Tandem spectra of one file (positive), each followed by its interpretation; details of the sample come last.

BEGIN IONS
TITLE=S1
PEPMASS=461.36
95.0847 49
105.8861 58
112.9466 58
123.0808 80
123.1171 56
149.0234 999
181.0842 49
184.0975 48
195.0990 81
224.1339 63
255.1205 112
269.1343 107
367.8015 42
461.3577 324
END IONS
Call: Fragments with one fitting formula: 123.1171 C9H15+, 123.0808 C8H11O+. RT 19.3 min.

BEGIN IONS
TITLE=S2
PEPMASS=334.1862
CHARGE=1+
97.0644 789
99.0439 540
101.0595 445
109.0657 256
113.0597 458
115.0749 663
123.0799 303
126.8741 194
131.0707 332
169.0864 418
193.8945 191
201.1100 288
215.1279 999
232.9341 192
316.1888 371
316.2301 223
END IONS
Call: Fragments with one fitting formula: 169.0864 C9H13O3+, 131.0707 C6H11O3+, 115.0749 C6H11O2+, 113.0597 C6H9O2+, 101.0595 C5H9O2+, 99.0439 C5H7O2+, 97.0644 C6H9O+. RT 19.3 min.

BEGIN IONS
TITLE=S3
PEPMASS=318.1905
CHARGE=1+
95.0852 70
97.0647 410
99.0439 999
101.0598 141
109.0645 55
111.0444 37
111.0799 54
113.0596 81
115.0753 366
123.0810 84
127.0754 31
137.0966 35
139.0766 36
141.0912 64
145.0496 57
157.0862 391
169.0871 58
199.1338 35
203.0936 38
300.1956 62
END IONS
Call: Fragments with one fitting formula: 157.0862 C8H13O3+, 145.0496 C6H9O4+, 141.0912 C8H13O2+, 115.0753 C6H11O2+, 113.0596 C6H9O2+, 109.0645 C7H9O+, 101.0598 C5H9O2+, 99.0439 C5H7O2+, 97.0647 C6H9O+, 95.0852 C7H11+. RT 19.4 min.

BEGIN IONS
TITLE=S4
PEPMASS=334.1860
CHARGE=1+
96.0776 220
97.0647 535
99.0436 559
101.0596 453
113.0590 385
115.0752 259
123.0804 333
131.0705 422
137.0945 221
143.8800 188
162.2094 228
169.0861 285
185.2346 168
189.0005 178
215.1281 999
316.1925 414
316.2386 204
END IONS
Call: Fragments with one fitting formula: 169.0861 C9H13O3+, 131.0705 C6H11O3+, 123.0804 C8H11O+, 115.0752 C6H11O2+, 101.0596 C5H9O2+, 97.0647 C6H9O+. RT 19.5 min.

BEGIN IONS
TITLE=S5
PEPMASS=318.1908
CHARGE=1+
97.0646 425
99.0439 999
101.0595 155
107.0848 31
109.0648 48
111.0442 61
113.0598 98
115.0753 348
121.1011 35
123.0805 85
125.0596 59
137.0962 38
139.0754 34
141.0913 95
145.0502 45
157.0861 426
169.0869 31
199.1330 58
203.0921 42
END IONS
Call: Fragments with one fitting formula: 157.0861 C8H13O3+, 141.0913 C8H13O2+, 125.0596 C7H9O2+, 123.0805 C8H11O+, 115.0753 C6H11O2+, 113.0598 C6H9O2+, 111.0442 C6H7O2+, 101.0595 C5H9O2+, 99.0439 C5H7O2+, 97.0646 C6H9O+. RT 19.5 min.

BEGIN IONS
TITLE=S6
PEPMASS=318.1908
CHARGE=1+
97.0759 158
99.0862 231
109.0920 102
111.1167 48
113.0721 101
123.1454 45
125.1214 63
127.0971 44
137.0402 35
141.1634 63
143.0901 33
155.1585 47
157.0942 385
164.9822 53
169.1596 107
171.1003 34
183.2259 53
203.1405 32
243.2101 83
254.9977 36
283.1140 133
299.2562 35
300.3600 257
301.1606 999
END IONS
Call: Fragments with one fitting formula: 141.1634 C10H21+, 97.0759 C5H9N2+. RT 19.6 min.

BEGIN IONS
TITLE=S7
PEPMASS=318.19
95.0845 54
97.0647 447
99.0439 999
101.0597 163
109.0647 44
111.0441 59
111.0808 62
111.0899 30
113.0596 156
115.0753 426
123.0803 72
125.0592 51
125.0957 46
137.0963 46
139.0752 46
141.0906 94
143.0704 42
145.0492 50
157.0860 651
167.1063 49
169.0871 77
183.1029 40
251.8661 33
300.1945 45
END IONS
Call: Fragments with one fitting formula: 157.0860 C8H13O3+, 141.0906 C8H13O2+, 123.0803 C8H11O+, 115.0753 C6H11O2+, 113.0596 C6H9O2+, 111.0808 C7H11O+, 111.0441 C6H7O2+, 101.0597 C5H9O2+, 99.0439 C5H7O2+, 97.0647 C6H9O+. RT 19.8 min.

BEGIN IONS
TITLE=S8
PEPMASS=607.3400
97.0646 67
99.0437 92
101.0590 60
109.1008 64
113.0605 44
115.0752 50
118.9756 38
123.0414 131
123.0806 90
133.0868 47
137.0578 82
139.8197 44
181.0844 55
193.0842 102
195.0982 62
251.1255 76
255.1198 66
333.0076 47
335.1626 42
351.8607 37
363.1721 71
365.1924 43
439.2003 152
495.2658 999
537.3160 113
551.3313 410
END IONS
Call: Fragments with one fitting formula: 123.0806 C8H11O+, 109.1008 C8H13+, 99.0437 C5H7O2+, 97.0646 C6H9O+. RT 19.8 min.

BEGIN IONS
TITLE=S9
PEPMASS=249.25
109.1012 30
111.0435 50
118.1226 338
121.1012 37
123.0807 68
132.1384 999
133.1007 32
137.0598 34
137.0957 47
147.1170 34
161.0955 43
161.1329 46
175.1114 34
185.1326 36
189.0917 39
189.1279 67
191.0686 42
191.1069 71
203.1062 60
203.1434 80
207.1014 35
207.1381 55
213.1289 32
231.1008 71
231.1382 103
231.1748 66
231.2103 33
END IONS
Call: Not annotated. RT 19.9 min.

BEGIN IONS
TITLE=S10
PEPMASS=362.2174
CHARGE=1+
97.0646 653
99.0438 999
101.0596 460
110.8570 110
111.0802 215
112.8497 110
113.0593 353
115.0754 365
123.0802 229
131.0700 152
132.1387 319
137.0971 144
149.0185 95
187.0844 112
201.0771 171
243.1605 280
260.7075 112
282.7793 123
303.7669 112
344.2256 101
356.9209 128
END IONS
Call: Fragments with one fitting formula: 132.1387 C7H18NO+, 131.0700 C6H11O3+, 123.0802 C8H11O+, 115.0754 C6H11O2+, 113.0593 C6H9O2+, 111.0802 C7H11O+, 101.0596 C5H9O2+, 99.0438 C5H7O2+, 97.0646 C6H9O+. RT 19.9 min.

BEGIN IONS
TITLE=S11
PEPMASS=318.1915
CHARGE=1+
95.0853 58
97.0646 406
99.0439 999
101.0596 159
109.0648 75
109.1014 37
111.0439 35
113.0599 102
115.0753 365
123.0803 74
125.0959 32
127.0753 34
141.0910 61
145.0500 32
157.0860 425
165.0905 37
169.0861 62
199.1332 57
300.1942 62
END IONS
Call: Fragments with one fitting formula: 169.0861 C9H13O3+, 157.0860 C8H13O3+, 141.0910 C8H13O2+, 123.0803 C8H11O+, 115.0753 C6H11O2+, 113.0599 C6H9O2+, 109.0648 C7H9O+, 101.0596 C5H9O2+, 99.0439 C5H7O2+, 97.0646 C6H9O+, 95.0853 C7H11+. RT 20.0 min.

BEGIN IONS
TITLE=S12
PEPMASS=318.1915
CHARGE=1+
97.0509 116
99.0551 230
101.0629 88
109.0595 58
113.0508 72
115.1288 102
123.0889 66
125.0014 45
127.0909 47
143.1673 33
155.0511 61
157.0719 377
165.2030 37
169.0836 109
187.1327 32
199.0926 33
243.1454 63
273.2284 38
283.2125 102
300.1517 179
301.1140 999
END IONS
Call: Fragments with one fitting formula: 99.0551 C4H7N2O+, 97.0509 C3H5N4+. RT 20.0 min.

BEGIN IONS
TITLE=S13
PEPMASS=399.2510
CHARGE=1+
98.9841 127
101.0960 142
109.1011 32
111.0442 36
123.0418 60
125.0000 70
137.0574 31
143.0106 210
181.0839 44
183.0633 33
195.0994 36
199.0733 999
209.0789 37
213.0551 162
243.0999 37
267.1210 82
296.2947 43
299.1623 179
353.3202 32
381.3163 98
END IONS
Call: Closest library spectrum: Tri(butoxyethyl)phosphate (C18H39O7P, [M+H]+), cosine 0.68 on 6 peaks; too weak to name it. Fragments with one fitting formula: 101.0960 C6H13O+. RT 20.1 min.

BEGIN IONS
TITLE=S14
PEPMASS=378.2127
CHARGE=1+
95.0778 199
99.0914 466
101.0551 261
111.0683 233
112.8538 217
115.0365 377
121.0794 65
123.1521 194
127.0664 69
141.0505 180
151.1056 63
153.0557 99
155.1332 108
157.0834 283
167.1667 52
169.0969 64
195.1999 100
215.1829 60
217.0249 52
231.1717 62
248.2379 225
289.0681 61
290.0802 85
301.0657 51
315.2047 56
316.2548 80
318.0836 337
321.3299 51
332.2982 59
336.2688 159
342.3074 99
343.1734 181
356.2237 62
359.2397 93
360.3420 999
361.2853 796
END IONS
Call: Fragments with one fitting formula: 169.0969 C8H13N2O2+, 99.0914 C5H11N2+. RT 20.1 min.

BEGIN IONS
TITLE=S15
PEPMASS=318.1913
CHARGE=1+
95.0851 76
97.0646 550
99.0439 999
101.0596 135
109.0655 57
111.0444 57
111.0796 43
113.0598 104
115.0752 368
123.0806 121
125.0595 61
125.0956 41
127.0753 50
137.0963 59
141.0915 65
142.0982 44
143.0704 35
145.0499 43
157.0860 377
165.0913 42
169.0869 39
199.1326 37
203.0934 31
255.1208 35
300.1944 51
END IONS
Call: Fragments with one fitting formula: 157.0860 C8H13O3+, 141.0915 C8H13O2+, 137.0963 C9H13O+, 125.0595 C7H9O2+, 123.0806 C8H11O+, 115.0752 C6H11O2+, 113.0598 C6H9O2+, 111.0444 C6H7O2+, 101.0596 C5H9O2+, 99.0439 C5H7O2+, 97.0646 C6H9O+. RT 20.2 min.

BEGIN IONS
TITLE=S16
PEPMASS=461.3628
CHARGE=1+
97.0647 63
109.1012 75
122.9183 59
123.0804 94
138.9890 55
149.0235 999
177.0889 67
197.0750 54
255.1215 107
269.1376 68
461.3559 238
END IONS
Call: Fragments with one fitting formula: 123.0804 C8H11O+, 109.1012 C8H13+, 97.0647 C6H9O+. RT 20.3 min.

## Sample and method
Mass spectrometer: LTQ Velos ETD
Study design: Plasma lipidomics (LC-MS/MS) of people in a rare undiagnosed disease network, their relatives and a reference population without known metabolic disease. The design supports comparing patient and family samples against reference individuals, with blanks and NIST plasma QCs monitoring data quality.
Sample: run type: blank; method: LC-MS/MS lipidomics positive mode
Dataset: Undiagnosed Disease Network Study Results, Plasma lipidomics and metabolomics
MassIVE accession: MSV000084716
